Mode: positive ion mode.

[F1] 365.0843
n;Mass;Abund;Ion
1;60.045;64;
2;67.055;18;C5H7+
3;79.055;14;C6H7+
4;81.071;23;C6H9+
5;91.055;19;C7H7+
6;93.070;16;C7H9+
7;95.086;15;C7H11+
8;107.086;11;C8H11+
9;185.042;11;C6H10NaO5+
10;203.032;100;C9H8NaO4+
11;328.248;12;
12;346.259;26;
13;347.264;9;
14;365.080;26;
Best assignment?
Best ion formula, uncertain: C15H18NaO9+. Estimated probability 0.70. CE 27.5.
Structure candidates for C15H18O9 [M+Na]+, most likely first: Caffeic acid hexoside, O=C(C=Cc1ccc(O)c(O)c1)OC1OC(CO)C(O)C(O)C1O (10%) | not listed (90%)

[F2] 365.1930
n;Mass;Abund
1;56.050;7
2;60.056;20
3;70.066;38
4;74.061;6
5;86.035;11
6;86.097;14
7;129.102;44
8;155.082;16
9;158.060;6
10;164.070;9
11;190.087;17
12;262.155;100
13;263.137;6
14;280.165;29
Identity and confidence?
Low-mass fragments fit 155.082 C7H11N2O2+, 129.102 C6H13N2O+, 86.097 C5H12N+, 74.061 C3H8NO+. CE 27.5.

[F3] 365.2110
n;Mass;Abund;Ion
1;57.071;35;C4H9+
2;68.024;6;
3;87.961;7;
4;91.055;11;C7H7+
5;93.070;10;C7H9+
6;95.049;6;C6H7O+
7;103.054;8;C8H7+
8;129.062;7;
9;137.060;84;C8H9O2+
10;187.113;9;C13H15O+
11;291.138;8;C20H19O2+ (C4H10O lost)
12;304.932;7;
13;324.814;7;
14;365.211;100;C24H29O3+ precursor
Best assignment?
Best ion formula, uncertain: C24H29O3+. Estimated probability 0.85. CE 27.5.

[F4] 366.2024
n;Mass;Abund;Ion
1;56.050;12;C3H6N+
2;60.045;19;C2H6NO+
3;72.081;100;C4H10N+
4;74.061;38;C3H8NO+
5;84.045;9;C4H6NO+
6;86.097;9;C5H12N+
7;91.055;9;C7H7+
8;101.072;22;C4H9N2O+
9;120.081;35;C8H10N+
10;128.107;25;C7H14NO+
11;136.076;24;C8H10NO+
12;166.086;11;C9H12NO2+
13;173.128;92;C8H17N2O2+
14;201.123;39;C9H17N2O3+
Which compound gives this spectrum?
[M+H]+ of C18H27N3O5; a weak lead is Thr-Val-Phe, CC(C)C(NC(=O)C(N)C(C)O)C(=O)NC(Cc1ccccc1)C(=O)O or something close to it. Likely class: Polypeptides. Estimated probability 0.52. CE 27.5.
Structure candidates for C18H27N3O5 [M+H]+, most likely first: Val-Thr-Phe, CC(C)C(N)C(=O)NC(C(=O)NC(Cc1ccccc1)C(=O)O)C(C)O (26%) | Thr-Val-Phe, CC(C)C(NC(=O)C(N)C(C)O)C(=O)NC(Cc1ccccc1)C(=O)O (8%) | not listed (66%)

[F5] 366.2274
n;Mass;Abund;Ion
1;57.071;11;C4H9+
2;65.040;8;C5H5+
3;70.066;25;C4H8N+
4;71.086;5;C5H11+
5;88.076;27;C4H10NO+
6;102.092;25;C5H12NO+
7;136.948;5;
8;149.023;99;C8H5O3+
9;193.049;100;C10H9O4+
10;200.201;59;C12H26NO+
11;366.228;81;C20H32NO5+ precursor
Annotation?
C20H32NO5+; most likely C20H31NO5 as [M+H]+. No structure assigned. Estimated probability 0.71. CE 27.5.

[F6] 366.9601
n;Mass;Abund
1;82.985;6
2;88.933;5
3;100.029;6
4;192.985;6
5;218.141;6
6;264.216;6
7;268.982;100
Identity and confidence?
Likely inorganic or metal-containing ion. Estimated probability 0.65. CE 27.5.

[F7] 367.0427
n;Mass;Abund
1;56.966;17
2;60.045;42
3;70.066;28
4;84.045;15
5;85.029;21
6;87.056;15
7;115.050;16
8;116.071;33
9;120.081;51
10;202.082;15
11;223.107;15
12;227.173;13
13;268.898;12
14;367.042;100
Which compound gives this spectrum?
Low-mass fragments fit 120.081 C8H10N+, 116.071 C5H10NO2+, 115.050 C4H7N2O2+, 85.029 C4H5O2+, 84.045 C4H6NO+. Commonly read as 120.081 (phenylalanine immonium), 84.045 (glutamate or glutamine fragment), though other structures fit. CE 27.5.

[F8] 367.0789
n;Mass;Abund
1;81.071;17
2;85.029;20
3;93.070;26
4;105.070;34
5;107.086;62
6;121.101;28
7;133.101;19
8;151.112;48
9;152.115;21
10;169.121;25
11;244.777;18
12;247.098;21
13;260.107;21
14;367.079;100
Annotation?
Low-mass fragments fit 151.112 C10H15O+, 133.101 C10H13+, 121.101 C9H13+, 107.086 C8H11+, 105.070 C8H9+, 93.070 C7H9+, 85.029 C4H5O2+, 81.071 C6H9+. CE 27.5.

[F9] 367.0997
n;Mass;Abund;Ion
1;81.070;8;C6H9+
2;91.055;15;C7H7+
3;93.071;9;C7H9+
4;97.029;12;C5H5O2+
5;107.086;20;C8H11+
6;109.102;11;C8H13+
7;119.086;17;C9H11+
8;151.112;12;C10H15O+
9;165.092;7;C10H13O2+
10;169.122;27;C10H17O2+
11;170.126;7;
12;211.097;7;C11H15O4+
13;305.100;32;C14H18NaO6+ (CH2O3 lost)
14;367.099;100;C15H20NaO9+ precursor
Annotation?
Best ion formula, uncertain: C15H20NaO9+. Estimated probability 0.73. CE 27.5.

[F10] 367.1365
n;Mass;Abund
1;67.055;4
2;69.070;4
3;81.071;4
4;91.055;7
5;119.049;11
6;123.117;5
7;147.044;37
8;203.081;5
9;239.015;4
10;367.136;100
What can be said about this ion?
Candidate ion formulas, none certain: C16H24NaO8+ (66% of fragment height); C22H23O3S+ (66% of fragment height). The first would be C16H24O8 as [M+Na]+. Assuming C16H24NaO8+: peaks explained: 147.044 C9H7O2+, 123.117 C9H15+, 119.049 C8H7O+, 91.055 C7H7+, 81.071 C6H9+, 69.070 C5H9+, 67.055 C5H7+. CE 27.5.

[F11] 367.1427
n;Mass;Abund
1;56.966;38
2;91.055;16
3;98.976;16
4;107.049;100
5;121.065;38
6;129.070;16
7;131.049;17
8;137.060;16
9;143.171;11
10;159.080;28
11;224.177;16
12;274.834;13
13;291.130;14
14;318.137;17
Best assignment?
Low-mass fragments fit 129.070 C10H9+, 121.065 C8H9O+, 107.049 C7H7O+, 91.055 C7H7+. Commonly read as 91.055 (benzyl or tropylium), though other structures fit. CE 27.5.

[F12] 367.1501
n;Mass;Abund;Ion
1;85.029;12;C4H5O2+
2;118.065;13;C8H8N+
3;121.065;9;C8H9O+
4;130.065;9;C9H8N+
5;132.081;8;C9H10N+
6;144.081;19;C10H10N+
7;146.060;47;C9H8NO+
8;156.081;12;C11H10N+
9;166.123;7;C10H16NO+
10;188.070;100;C11H10NO2+
11;205.097;25;C11H13N2O2+
12;217.096;6;
13;230.081;22;C13H12NO3+
14;247.108;6;C13H15N2O3+
What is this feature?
[M+H]+ of C17H22N2O7; a weak lead is 1-beta-D-Glucopyranosyl-L-tryptophan, NC(Cc1cn(C2OC(CO)C(O)C(O)C2O)c2ccccc12)C(=O)O or something close to it. Estimated probability 0.59. CE 27.5.
Structure candidates for C17H22N2O7 [M+H]+, most likely first: Tryptophan 2-C-mannoside, NC(Cc1c(C2OC(CO)C(O)C(O)C2O)[nH]c2ccccc12)C(=O)O (29%) | 1-beta-D-Glucopyranosyl-L-tryptophan, NC(Cc1cn(C2OC(CO)C(O)C(O)C2O)c2ccccc12)C(=O)O (9%) | NC(Cc1c[nH]c2ccccc12)C(=O)OC1C(O)OC(CO)C(O)C1O (4%) | not listed (58%)

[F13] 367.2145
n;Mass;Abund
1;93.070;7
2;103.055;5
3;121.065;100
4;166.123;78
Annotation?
Candidate ion formulas, none certain: C20H32ClN2O2+ (100% of fragment height); C19H32N2O3P+ (100% of fragment height). Low-mass fragments fit 166.123 C10H16NO+, 121.065 C8H9O+, 93.070 C7H9+. CE 27.5.

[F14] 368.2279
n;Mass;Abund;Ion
1;55.055;7;C4H7+
2;67.055;8;C5H7+
3;69.034;11;C4H5O+
4;69.071;9;C5H9+
5;71.050;8;C4H7O+
6;71.086;60;C5H11+
7;85.029;40;C4H5O2+
8;97.029;8;C5H5O2+
9;99.081;100;C6H11O+
10;109.101;7;C8H13+
11;127.039;10;C6H7O3+
12;135.117;8;C10H15+
13;145.049;10;C6H9O4+
14;153.127;14;C10H17O+
Identity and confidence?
Best ion formula, uncertain: C16H34NO8+. Estimated probability 0.82. CE 27.5.

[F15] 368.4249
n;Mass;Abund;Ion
1;57.071;8;C4H9+
2;60.082;36;C3H10N+
3;71.086;5;C5H11+
4;77.097;2;
5;103.947;2;
6;368.425;100;C25H54N+ precursor
Best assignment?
C25H54N+; most likely C25H54N as [M]+. No structure assigned. Likely class: Organonitrogen compounds. Estimated probability 0.74. CE 27.5.
Structure candidates for C25H54N [M]+, most likely first: docosyl(trimethyl)azanium, CCCCCCCCCCCCCCCCCCCCCC[N+](C)(C)C (30%) | methyltrioctylammonium, CCCCCCCC[N+](C)(CCCCCCCC)CCCCCCCC (10%) | docosan-5-yl(trimethyl)azanium, CCCCCCCCCCCCCCCCCC(CCCC)[N+](C)(C)C (5%) | docosan-9-yl(trimethyl)azanium, CCCCCCCCCCCCCC(CCCCCCCC)[N+](C)(C)C (5%) | docosan-8-yl(trimethyl)azanium, CCCCCCCCCCCCCCC(CCCCCCC)[N+](C)(C)C (5%) | not listed (45%)

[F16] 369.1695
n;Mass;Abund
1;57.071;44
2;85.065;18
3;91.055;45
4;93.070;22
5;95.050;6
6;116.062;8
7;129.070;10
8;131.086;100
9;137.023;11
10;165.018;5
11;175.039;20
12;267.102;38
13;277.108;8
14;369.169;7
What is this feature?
Low-mass fragments fit 131.086 C10H11+, 129.070 C10H9+, 95.050 C6H7O+, 93.070 C7H9+, 91.055 C7H7+, 85.065 C5H9O+. Commonly read as 91.055 (benzyl or tropylium), though other structures fit. CE 27.5.

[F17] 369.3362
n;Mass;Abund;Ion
1;55.055;23;C4H7+
2;67.055;84;C5H7+
3;69.071;31;C5H9+
4;79.055;20;C6H7+
5;81.070;100;C6H9+
6;83.086;14;C6H11+
7;93.070;31;C7H9+
8;95.086;79;C7H11+
9;105.071;11;C8H9+
10;107.086;20;C8H11+
11;109.101;33;C8H13+
12;121.101;25;C9H13+
13;123.117;14;C9H15+
14;135.117;16;C10H15+
What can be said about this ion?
C23H45O3+; most likely C23H44O3 as [M+H]+. No structure assigned. Estimated probability 0.73. CE 27.5.

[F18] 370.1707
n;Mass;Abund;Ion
1;69.071;5;C5H9+
2;70.066;5;
3;86.097;100;
4;110.072;13;
5;132.102;58;
6;156.077;7;
Annotation?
Best ion formula, uncertain: C14H28NO10+. The call may need more than this one scan. Estimated probability 0.68. CE 27.5.

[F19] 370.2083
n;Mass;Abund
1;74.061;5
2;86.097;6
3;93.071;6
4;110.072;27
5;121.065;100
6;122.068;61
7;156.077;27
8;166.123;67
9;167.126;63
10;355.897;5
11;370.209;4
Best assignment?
Low-mass fragments fit 166.123 C10H16NO+, 156.077 C6H10N3O2+, 121.065 C8H9O+, 110.072 C5H8N3+. Commonly read as 110.072 (histidine immonium), though other structures fit. CE 27.5.

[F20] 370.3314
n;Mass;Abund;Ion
1;69.071;4;C5H9+
2;70.066;23;C4H8N+
3;88.076;59;C4H10NO+
4;106.087;100;C4H12NO2+
5;114.074;12;
6;240.910;6;
7;263.926;5;
8;286.940;5;
9;309.278;8;
10;329.936;10;
11;370.330;10;C22H44NO3+ precursor
Annotation?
Probably FA 18:1 amide of diethanolamine, C22H43NO3, as [M+H]+. Estimated probability 0.88. CE 27.5.

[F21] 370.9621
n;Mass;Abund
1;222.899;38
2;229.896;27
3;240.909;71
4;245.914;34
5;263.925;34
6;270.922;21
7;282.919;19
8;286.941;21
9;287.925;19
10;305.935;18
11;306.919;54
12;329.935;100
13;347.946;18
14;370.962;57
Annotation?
Likely inorganic or metal-containing ion. Estimated probability 0.65. CE 27.5.

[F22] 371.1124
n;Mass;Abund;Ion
1;65.039;6;C5H5+
2;81.034;5;C5H5O+
3;129.070;6;C10H9+
4;135.044;49;C8H7O2+
5;149.023;100;C8H5O3+
6;151.038;5;C8H7O3+
7;157.065;7;C11H9O+
8;187.076;5;C12H11O2+
9;189.055;5;C11H9O3+
10;201.055;13;C12H9O3+
11;323.092;8;C19H15O5+ (CH4O2 lost)
12;335.092;5;C20H15O5+ (2 H2O lost)
13;353.103;5;C20H17O6+ (H2O lost)
What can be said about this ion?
[M+H]+ of C20H18O7; a weak lead is OC1OCC2C(c3ccc4c(c3)OCO4)OC(c3ccc4c(c3)OCO4)C12 or something close to it. Likely class: Furanoid lignans. Estimated probability 0.50. CE 27.5.
Structure candidates for C20H18O7 [M+H]+, most likely first: Sesaminone, O=C(c1ccc2c(c1)OCO2)C1COC(c2ccc3c(c2)OCO3)C1CO (15%) | 4-Hydroxysesamin, OC1OC(c2ccc3c(c2)OCO3)C2COC(c3ccc4c(c3)OCO4)C12 (9%) | paulownin, OC12COC(c3ccc4c(c3)OCO4)C1COC2c1ccc2c(c1)OCO2 (7%) | OC1OCC2C(c3ccc4c(c3)OCO4)OC(c3ccc4c(c3)OCO4)C12 (3%) | OC1(c2ccc3c(c2)OCO3)OCC2C(c3ccc4c(c3)OCO4)OCC21 (in silico) (3%) | not listed (63%)

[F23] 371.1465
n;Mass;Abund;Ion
1;124.983;6;
2;133.102;13;C10H13+
3;138.160;6;
4;173.200;7;
5;312.098;10;C16H17NaO5+•
6;371.145;100;C19H24NaO6+ precursor
What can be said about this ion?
Best ion formula, uncertain: C19H24NaO6+. Estimated probability 0.84. CE 27.5.

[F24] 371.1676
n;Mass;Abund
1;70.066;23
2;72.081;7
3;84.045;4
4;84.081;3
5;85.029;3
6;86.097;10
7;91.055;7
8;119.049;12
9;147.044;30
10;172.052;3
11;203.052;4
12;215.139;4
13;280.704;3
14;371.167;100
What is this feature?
Low-mass fragments fit 91.055 C7H7+, 86.097 C5H12N+, 85.029 C4H5O2+, 84.081 C5H10N+, 72.081 C4H10N+, 70.066 C4H8N+. Commonly read as 91.055 (benzyl or tropylium), 86.097 (leucine or isoleucine immonium), 70.066 (proline immonium), though other structures fit. CE 27.5.

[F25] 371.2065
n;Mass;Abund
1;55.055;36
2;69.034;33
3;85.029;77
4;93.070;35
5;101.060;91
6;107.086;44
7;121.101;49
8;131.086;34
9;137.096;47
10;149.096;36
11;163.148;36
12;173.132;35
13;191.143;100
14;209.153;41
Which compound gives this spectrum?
Mass differences fit C6H10O5 to 209.153, C6H12O6 to 191.143. Low-mass fragments fit 173.132 C13H17+, 163.148 C12H19+, 149.096 C10H13O+, 137.096 C9H13O+, 131.086 C10H11+, 121.101 C9H13+, 107.086 C8H11+, 101.060 C5H9O2+, 93.070 C7H9+, 85.029 C4H5O2+. CE 27.5.

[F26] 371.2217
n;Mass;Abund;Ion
1;59.050;23;C3H7O+
2;67.055;15;C5H7+
3;81.070;14;C6H9+
4;91.055;100;C7H7+
5;105.070;37;C8H9+
6;117.070;37;C9H9+
7;133.065;13;C9H9O+
8;145.101;18;C11H13+
9;163.075;13;C10H11O2+
10;165.092;19;C10H13O2+
11;193.085;49;C11H13O3+
12;240.909;15;
13;263.927;18;
14;329.935;38;
What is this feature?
Best ion formula, uncertain: C23H31O4+. Estimated probability 0.81. CE 27.5.

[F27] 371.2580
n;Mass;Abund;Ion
1;55.055;12;C4H7+
2;67.055;100;C5H7+
3;79.055;15;C6H7+
4;81.070;96;C6H9+
5;93.071;17;C7H9+
6;95.086;84;C7H11+
7;107.050;14;C7H7O+
8;109.102;32;C8H13+
9;123.117;16;C9H15+
10;133.065;17;C9H9O+
11;151.039;50;C8H7O3+
12;191.072;19;
13;353.246;13;
14;371.258;14;C24H35O3+ precursor
Best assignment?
C24H35O3+; most likely C24H34O3 as [M+H]+. No structure assigned. Estimated probability 0.71. CE 27.5.

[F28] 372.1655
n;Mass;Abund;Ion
1;57.071;20;C4H9+
2;91.055;8;C7H7+
3;95.086;8;C7H11+
4;105.070;9;C8H9+
5;119.019;9;
6;119.086;10;C9H11+
7;143.086;9;C11H11+
8;147.081;9;C10H11O+
9;203.143;22;C14H19O+
10;231.138;12;C15H19O2+
11;312.144;9;C15H22NO6+ (C2H4O2 lost)
12;331.139;11;C15H23O8+ (C2H3N lost)
13;349.149;19;
14;372.165;100;C17H26NO8+ precursor
What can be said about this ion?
Best ion formula, uncertain: C17H26NO8+. Estimated probability 0.59. CE 27.5.

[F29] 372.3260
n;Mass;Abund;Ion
1;53.024;4;
2;64.957;5;
3;71.050;100;C4H7O+
4;76.005;4;
5;106.065;29;C7H8N+
6;221.167;5;
7;302.285;7;C21H36N+ (C4H6O lost)
8;354.313;33;
9;372.326;41;C25H42NO+ precursor
What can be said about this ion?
Best ion formula, uncertain: C25H42NO+. Estimated probability 0.90. CE 27.5.
Structure candidates for C25H41NO [M+H]+, most likely first: N-(4-octylphenyl)undec-10-enamide, C=CCCCCCCCCC(=O)Nc1ccc(CCCCCCCC)cc1 (12%) | CC1C2CC3C4CCCCC4CCC3C2CCC12OC1CCCNC1C2C (6%) | not listed (82%)

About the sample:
Study organism: Ginkgo biloba
MS platform: Q Exactive
Dataset: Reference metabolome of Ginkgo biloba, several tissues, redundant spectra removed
